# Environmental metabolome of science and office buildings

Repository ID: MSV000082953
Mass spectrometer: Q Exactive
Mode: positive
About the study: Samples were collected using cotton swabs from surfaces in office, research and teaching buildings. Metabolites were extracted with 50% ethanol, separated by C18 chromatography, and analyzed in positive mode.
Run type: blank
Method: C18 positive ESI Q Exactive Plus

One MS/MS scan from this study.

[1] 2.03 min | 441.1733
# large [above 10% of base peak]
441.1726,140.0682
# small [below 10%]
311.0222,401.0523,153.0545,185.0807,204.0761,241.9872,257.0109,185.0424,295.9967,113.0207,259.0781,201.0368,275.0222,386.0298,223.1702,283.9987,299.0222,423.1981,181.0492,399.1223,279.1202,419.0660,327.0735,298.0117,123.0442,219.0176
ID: Likely formula C19H30O10 ([M+Na]+, ion C19H30NaO10+).
